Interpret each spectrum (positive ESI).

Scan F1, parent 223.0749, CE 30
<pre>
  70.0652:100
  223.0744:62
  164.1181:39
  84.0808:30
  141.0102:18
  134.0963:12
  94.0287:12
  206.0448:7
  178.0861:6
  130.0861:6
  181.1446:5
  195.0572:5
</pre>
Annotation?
By mass alone: 134.0963 C9H12N+, 130.0861 C6H12NO2+, 84.0808 C5H10N+, 70.0652 C4H8N+.

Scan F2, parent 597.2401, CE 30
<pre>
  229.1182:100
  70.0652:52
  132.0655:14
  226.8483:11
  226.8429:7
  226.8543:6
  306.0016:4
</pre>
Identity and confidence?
By mass alone: 132.0655 C5H10NO3+, 70.0652 C4H8N+.

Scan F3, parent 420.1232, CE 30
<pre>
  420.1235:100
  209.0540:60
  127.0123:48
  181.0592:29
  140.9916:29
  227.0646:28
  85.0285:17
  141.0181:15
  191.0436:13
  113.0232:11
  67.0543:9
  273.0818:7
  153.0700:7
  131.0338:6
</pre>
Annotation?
Best ion formula, uncertain: C18H25ClNO8+. What was isolated is the M+2 isotope of that ion.

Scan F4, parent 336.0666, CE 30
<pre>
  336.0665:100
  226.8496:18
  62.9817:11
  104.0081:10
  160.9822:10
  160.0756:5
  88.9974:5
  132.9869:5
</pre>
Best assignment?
Likely inorganic or metal-containing ion. (p = 0.65).

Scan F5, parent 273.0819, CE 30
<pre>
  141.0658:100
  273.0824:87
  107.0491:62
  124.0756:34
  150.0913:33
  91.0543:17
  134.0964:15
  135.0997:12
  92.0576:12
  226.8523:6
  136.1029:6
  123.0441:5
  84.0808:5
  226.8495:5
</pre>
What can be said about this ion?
By mass alone: 141.0658 C6H9N2O2+.

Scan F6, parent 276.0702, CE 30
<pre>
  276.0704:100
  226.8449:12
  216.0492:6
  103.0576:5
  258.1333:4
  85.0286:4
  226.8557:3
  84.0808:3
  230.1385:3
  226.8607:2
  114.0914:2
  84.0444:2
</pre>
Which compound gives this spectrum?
The ion is C9H11N5NaO4+. Another ion of the same compound would help confirm this.

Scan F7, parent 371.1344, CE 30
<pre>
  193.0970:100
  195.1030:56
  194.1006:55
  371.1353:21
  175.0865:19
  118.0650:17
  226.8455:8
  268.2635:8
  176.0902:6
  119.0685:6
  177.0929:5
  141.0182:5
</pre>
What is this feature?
Neutral losses: C6H8O6 to 195.1030. By mass alone: 118.0650 C8H8N+.

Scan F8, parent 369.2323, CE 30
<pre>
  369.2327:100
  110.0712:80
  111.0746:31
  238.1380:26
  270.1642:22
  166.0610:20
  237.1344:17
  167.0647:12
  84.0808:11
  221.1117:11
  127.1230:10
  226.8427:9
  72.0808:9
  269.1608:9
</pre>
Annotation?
Tentatively CC(C)CC(NC(=O)C(Cc1cnc[nH]1)NC(=O)C(N)C(C)C)C(=O)O or a related isomer (C17H29N5O4, [M+H]+). Likely class: Polypeptides. What was isolated is the M+1 isotope of that ion. (p = 0.52).

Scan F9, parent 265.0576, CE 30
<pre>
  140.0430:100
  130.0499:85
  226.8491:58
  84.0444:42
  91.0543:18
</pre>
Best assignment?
By mass alone: 130.0499 C5H8NO3+, 91.0543 C7H7+, 84.0444 C4H6NO+.

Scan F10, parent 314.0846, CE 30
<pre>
  314.0847:100 (C11H17NNaO8+ (precursor))
  121.0647:17 (C8H9O+)
  226.8491:10
  296.0740:9 (C11H15NNaO7+ (H2O lost))
  138.0913:9 (C8H12NO+)
  181.0719:8
  226.0686:5 (C8H13NNaO5+ (C3H4O3 lost))
  252.0843:3 (C10H15NNaO5+ (CH2O3 lost))
  226.8435:3
  85.0284:3 (C4H5O2+)
  226.8463:3
  226.8557:3
  134.0270:2
  86.0601:2 (C4H8NO+)
</pre>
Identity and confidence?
Best ion formula, uncertain: C11H17NNaO8+. This scan alone may not settle the call. (p = 0.77).

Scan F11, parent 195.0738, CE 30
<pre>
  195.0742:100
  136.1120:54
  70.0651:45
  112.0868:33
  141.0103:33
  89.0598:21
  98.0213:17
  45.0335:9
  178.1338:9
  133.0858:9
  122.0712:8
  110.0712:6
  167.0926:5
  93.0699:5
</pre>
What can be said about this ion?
By mass alone: 122.0712 C6H8N3+, 89.0598 C4H9O2+, 70.0651 C4H8N+, 45.0335 C2H5O+.

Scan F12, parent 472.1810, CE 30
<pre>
  472.1812:100 (C21H30NO11+ (precursor))
  85.0285:71 (C4H5O2+)
  296.1492:71 (C15H22NO5+)
  262.0377:20
  226.8466:15
  226.8542:14
  216.0323:10
  136.0756:9 (C8H10NO+)
  237.0756:8 (C12H13O5+)
  60.0808:8 (C3H10N+)
  107.0490:6 (C7H7O+)
  141.0182:4 (C6H5O4+)
  144.1020:4 (C7H14NO2+)
  226.8367:4
</pre>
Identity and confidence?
C21H30NO11+; most likely C21H29NO11 as [M+H]+. No structure assigned. (p = 0.90).
Ranked candidates for C21H29NO11 [M+H]+: C[N+](C)(C)CC(CC(=O)[O-])OC(=O)Cc1ccccc1OC1OC(C(=O)O)C(O)C(O)C1O (in silico), p=11%; something else, p=89%

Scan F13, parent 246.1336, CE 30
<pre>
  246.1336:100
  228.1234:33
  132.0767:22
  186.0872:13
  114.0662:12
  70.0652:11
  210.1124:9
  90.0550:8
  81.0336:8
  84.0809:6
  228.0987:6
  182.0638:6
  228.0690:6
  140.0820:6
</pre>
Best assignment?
Neutral losses: H2O to 228.1234, 2 H2O to 210.1124, C6H10O5 to 84.0809. By mass alone: 140.0820 C6H10N3O+, 114.0662 C4H8N3O+, 90.0550 C3H8NO2+, 84.0809 C5H10N+, 81.0336 C5H5O+, 70.0652 C4H8N+.

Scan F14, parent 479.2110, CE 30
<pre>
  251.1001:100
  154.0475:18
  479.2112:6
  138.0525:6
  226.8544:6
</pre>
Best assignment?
Candidate ion formulas, none certain: C20H32N4NaO8+, score 0.13.

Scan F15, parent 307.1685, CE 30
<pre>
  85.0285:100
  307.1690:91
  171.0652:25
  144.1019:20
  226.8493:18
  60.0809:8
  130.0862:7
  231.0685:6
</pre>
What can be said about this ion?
Candidate ion formulas, none certain: C13H27N2O4S+, score 0.78. The first would be C13H26N2O4S as [M+H]+. Under C13H27N2O4S+: main product ions: 171.0652 C8H11O4+, 144.1019 C7H14NO2+, 130.0862 C6H12NO2+, 85.0285 C4H5O2+, 60.0809 C3H10N+.

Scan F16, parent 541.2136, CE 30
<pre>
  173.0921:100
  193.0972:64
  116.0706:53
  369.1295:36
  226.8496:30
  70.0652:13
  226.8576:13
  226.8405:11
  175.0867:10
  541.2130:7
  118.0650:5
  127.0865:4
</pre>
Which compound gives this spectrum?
By mass alone: 173.0921 C7H13N2O3+, 116.0706 C5H10NO2+, 70.0652 C4H8N+. Candidate ion formulas, none certain: C23H33N4O11+, score 0.22.

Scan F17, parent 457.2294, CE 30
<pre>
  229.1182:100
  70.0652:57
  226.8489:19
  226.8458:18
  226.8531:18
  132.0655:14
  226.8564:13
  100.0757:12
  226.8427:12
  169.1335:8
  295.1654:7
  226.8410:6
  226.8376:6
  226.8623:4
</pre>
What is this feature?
The ion at 229.1182 would be the monomer if this is a proton-bound dimer. By mass alone: 169.1335 C9H17N2O+, 132.0655 C5H10NO3+, 100.0757 C5H10NO+, 70.0652 C4H8N+.

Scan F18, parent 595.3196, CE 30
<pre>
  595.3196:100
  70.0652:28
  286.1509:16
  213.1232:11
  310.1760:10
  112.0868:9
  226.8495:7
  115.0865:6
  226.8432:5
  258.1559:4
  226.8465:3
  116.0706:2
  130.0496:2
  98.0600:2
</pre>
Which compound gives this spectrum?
By mass alone: 130.0496 C5H8NO3+, 116.0706 C5H10NO2+, 115.0865 C5H11N2O+, 112.0868 C5H10N3+, 98.0600 C5H8NO+, 70.0652 C4H8N+.

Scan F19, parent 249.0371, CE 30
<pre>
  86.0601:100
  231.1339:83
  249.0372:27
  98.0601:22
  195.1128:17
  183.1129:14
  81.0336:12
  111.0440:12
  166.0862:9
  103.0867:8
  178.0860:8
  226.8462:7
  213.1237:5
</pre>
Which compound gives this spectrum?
By mass alone: 111.0440 C6H7O2+, 98.0601 C5H8NO+, 86.0601 C4H8NO+, 81.0336 C5H5O+.

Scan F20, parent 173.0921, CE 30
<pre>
  173.0919:100 (C7H13N2O3+ (precursor))
  116.0705:63 (C5H10NO2+ (C2H3NO lost))
  95.0604:35 (C5H7N2+ (C2H6O3 lost))
  137.0709:26 (C7H9N2O+ (2 H2O lost))
  70.0652:21 (C4H8N+)
  155.0815:20 (C7H11N2O2+ (H2O lost))
  109.0760:15 (C6H9N2+ (CH2O2 + H2O lost))
  81.0448:10 (C4H5N2+ (C3H8O3 lost))
  127.0865:7 (C6H11N2O+ (CH2O2 lost))
  125.0709:6 (C6H9N2O+ (CH4O2 lost))
  111.0552:4 (C5H7N2O+ (C2H6O2 lost))
</pre>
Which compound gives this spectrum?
The ion is C7H13N2O3+. This scan alone may not settle the call. (p = 0.98).

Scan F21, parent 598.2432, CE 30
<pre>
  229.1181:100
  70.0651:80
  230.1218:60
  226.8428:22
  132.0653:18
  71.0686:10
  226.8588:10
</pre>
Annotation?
By mass alone: 132.0653 C5H10NO3+, 70.0651 C4H8N+.

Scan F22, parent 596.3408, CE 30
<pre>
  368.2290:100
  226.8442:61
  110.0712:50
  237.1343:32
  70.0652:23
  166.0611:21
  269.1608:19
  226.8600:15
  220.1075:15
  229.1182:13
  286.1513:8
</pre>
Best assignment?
By mass alone: 110.0712 C5H8N3+, 70.0652 C4H8N+.

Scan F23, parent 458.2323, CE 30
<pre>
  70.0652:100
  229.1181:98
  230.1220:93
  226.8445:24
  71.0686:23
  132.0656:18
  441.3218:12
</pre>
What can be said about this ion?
By mass alone: 132.0656 C5H10NO3+, 70.0652 C4H8N+.

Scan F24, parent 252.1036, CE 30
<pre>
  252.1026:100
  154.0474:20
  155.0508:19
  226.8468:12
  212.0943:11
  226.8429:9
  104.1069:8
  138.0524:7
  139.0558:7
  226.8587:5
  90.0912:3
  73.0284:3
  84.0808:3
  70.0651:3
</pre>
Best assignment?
By mass alone: 90.0912 C4H12NO+, 84.0808 C5H10N+, 73.0284 C3H5O2+, 70.0651 C4H8N+.

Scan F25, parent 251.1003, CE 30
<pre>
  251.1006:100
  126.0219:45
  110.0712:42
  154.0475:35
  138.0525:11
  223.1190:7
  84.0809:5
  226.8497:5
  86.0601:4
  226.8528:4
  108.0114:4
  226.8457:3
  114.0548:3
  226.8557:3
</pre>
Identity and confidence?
By mass alone: 114.0548 C5H8NO2+, 110.0712 C5H8N3+, 86.0601 C4H8NO+, 84.0809 C5H10N+.

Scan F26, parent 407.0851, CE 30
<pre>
  407.0849:100 (C16H20KN2O8+ (precursor))
  85.0285:9 (C4H5O2+)
  226.8492:9
  231.1131:7 (C13H15N2O2+)
  231.0529:6 (C10H12KN2O2+)
  231.0752:4
  214.0496:3 (C12H8NO3+)
  202.1221:2 (C13H16NO+)
  227.1276:2 (C12H19O4+)
  229.0968:2 (C13H13N2O2+)
  231.1489:2
  231.1858:1
  214.1227:1 (C14H16NO+)
  230.1009:1
</pre>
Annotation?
Tentatively 3-hydroxycotinine glucuronide, CN1C(=O)C(OC2OC(C(=O)O)C(O)C(O)C2O)CC1c1cccnc1 or a related isomer (C16H20N2O8, [M+K]+). Likely class: Organooxygen compounds. Another ion of the same compound would help confirm this. (p = 0.51).

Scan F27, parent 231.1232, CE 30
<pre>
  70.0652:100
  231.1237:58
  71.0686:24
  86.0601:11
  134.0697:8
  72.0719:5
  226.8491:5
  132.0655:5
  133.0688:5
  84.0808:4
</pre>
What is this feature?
By mass alone: 86.0601 C4H8NO+, 70.0652 C4H8N+.

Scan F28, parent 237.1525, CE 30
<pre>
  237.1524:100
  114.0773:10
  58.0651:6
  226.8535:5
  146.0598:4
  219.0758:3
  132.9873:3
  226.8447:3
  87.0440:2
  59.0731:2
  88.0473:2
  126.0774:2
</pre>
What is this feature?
Not annotated.

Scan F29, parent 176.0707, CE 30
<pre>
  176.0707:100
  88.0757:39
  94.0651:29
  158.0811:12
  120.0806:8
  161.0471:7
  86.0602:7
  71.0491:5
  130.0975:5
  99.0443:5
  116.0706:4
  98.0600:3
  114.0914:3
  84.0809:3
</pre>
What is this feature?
C10H10NO2+; most likely C10H9NO2 as [M+H]+. No structure assigned.
